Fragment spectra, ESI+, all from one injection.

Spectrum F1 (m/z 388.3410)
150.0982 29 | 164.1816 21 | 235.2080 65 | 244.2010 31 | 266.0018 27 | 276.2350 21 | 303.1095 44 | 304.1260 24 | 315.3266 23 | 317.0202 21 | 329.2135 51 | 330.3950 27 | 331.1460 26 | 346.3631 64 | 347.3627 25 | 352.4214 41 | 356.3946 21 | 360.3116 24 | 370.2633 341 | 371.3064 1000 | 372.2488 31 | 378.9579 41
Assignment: Best ion formula, uncertain: C22H46NO4+. This scan alone may not settle the call. Eluted at 33.4 min.

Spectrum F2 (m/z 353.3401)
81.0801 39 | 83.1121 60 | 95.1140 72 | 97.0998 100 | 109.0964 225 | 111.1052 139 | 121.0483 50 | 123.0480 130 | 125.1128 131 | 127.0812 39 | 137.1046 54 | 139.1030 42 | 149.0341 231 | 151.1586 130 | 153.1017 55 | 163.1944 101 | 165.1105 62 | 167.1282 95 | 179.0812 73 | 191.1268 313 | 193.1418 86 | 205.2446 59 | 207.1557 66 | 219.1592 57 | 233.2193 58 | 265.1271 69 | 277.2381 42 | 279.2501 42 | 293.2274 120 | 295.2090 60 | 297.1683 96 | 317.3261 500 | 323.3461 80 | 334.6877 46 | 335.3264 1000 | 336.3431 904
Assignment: Composition C23H45O2+; not identified further. This scan alone may not settle the call. Some main peaks are unassigned, so the spectrum may be mixed. Eluted at 33.1 min.

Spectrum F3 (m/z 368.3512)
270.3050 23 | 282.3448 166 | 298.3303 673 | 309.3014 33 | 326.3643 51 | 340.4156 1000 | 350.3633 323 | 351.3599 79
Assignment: Composition C23H46NO2+; not identified further. This scan alone may not settle the call. Some main peaks are unassigned, so the spectrum may be mixed. Eluted at 33.5 min.

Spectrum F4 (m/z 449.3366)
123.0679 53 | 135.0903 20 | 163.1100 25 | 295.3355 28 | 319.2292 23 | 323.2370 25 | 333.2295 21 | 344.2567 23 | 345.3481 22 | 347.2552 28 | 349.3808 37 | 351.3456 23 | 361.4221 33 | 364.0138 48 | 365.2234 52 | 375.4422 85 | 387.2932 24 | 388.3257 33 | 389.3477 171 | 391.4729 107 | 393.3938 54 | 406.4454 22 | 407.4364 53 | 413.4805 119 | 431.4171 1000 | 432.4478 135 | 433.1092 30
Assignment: Best ion formula, uncertain: C26H45N2O4+. This scan alone may not settle the call. Some main peaks are unassigned, so the spectrum may be mixed. Eluted at 33.3 min.

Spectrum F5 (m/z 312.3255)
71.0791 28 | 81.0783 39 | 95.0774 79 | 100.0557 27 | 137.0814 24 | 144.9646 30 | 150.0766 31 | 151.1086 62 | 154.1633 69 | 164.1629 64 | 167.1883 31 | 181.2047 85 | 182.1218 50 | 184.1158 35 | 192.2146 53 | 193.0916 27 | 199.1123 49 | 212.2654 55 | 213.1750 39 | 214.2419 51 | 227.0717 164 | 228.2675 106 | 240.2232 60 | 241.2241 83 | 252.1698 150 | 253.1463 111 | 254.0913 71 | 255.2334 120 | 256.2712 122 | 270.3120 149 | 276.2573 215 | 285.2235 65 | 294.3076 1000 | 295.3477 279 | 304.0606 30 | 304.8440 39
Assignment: Best ion formula, uncertain: C20H42NO+. This scan alone may not settle the call. Some main peaks are unassigned, so the spectrum may be mixed. Eluted at 32.7 min.

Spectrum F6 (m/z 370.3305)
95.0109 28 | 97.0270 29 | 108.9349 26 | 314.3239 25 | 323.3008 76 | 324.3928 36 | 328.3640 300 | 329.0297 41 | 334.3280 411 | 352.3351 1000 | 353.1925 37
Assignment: Composition C22H44NO3+; not identified further. This scan alone may not settle the call. Some main peaks are unassigned, so the spectrum may be mixed. Eluted at 33.3 min.

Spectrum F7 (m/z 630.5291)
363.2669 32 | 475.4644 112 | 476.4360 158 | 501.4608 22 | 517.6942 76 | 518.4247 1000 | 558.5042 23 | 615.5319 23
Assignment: Likely inorganic or metal-containing ion. This scan alone may not settle the call. Eluted at 33.1 min.

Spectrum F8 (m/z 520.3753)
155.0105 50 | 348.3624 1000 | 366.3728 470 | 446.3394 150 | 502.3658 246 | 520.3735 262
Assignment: Precursor loses H2O to 502.3658. Probably LPC O-19:2, C27H54NO6P, as [M+H]+. Eluted at 33.0 min.

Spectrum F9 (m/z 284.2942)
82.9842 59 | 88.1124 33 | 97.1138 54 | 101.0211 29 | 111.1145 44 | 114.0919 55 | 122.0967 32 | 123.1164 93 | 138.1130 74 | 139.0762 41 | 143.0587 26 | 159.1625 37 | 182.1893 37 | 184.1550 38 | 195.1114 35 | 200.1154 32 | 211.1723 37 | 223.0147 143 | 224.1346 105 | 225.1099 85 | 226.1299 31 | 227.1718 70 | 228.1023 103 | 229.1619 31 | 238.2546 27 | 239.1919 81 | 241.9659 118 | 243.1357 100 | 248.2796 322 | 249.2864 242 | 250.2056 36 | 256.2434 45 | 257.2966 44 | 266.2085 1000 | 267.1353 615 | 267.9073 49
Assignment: Best ion formula, uncertain: C18H38NO+. Some main peaks are unassigned, so the spectrum may be mixed. Eluted at 33.6 min.

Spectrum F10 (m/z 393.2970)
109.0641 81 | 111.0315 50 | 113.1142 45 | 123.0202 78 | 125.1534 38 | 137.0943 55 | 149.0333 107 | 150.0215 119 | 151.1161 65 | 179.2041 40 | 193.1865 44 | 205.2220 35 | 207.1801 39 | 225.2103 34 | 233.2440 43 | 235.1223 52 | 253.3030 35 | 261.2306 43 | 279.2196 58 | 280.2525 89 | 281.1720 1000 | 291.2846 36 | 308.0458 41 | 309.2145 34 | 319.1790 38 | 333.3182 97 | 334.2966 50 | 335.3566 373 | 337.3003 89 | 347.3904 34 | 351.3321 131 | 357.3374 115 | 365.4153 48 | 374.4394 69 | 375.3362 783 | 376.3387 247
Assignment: Best ion formula, uncertain: C22H42NaO4+. Another ion of the same compound would help confirm this. Eluted at 33.3 min.

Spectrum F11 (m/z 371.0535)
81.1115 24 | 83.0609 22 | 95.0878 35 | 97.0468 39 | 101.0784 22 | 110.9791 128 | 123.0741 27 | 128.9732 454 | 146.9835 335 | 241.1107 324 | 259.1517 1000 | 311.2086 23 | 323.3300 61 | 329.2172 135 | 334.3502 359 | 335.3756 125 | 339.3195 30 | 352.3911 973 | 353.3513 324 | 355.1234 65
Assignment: Likely metal adduct ion. This scan alone may not settle the call. Eluted at 33.2 min.

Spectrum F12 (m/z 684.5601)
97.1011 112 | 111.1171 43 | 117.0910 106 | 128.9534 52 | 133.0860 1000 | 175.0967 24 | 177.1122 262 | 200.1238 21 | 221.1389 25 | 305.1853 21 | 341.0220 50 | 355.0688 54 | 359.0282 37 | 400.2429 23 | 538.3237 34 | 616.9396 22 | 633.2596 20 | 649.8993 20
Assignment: Tentatively CCCCCCCCCCCCCCCCCCOCCOCCOCCOCCOCCOCCOCCOCCOCCO or a related isomer (C36H74O10, [M+NH4]+). Class: Organooxygen compounds. Eluted at 32.8 min.
Chance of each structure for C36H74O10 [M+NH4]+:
  CCCCCCCCCCCCCCCCCCOCCOCCOCCOCCOCCOCCOCCOCCOCCO (0.62)
  other (0.38)

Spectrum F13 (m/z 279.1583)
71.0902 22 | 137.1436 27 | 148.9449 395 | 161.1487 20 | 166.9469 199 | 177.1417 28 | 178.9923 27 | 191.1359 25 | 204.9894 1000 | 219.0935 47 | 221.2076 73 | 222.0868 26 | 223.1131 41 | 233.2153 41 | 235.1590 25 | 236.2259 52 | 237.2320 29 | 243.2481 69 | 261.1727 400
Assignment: Composition C16H23O4+; not identified further. This scan alone may not settle the call. Some main peaks are unassigned, so the spectrum may be mixed. Eluted at 33.4 min.

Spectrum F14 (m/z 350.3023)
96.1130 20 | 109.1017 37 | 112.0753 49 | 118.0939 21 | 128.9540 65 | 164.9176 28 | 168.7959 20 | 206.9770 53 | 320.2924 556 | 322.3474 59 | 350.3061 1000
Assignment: Precursor loses CH2O to 320.2924. By mass alone: 109.1017 C8H13+. Eluted at 32.9 min.

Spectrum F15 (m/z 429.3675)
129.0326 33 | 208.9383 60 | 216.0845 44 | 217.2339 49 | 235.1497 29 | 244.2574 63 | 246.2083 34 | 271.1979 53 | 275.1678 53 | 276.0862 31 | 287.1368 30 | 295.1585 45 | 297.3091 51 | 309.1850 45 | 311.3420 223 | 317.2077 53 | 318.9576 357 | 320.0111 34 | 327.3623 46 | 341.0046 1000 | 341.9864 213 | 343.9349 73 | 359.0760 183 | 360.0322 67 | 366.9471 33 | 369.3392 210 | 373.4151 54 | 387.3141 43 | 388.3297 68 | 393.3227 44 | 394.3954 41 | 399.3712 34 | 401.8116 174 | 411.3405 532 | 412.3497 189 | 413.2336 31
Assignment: Likely siloxane background ion. This scan alone may not settle the call. Eluted at 33.4 min.

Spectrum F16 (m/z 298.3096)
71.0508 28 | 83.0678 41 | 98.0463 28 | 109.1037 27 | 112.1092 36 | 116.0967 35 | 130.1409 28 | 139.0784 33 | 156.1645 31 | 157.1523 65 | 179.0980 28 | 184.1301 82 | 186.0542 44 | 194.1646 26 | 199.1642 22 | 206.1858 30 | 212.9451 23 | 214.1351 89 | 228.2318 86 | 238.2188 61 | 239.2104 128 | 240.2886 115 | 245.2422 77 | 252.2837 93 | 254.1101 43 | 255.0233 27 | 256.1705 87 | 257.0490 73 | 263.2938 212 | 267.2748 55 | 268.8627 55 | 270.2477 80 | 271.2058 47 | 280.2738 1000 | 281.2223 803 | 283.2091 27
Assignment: Best ion formula, uncertain: C19H40NO+. Eluted at 32.7 min.

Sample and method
Source: Homo sapiens
MS platform: LTQ Orbitrap Velos
Sample: material: Calu-3 2B4 cells; treatment: icMERS-CoV infection; time: 0 hours; method: lipidomics, positive mode
Dataset: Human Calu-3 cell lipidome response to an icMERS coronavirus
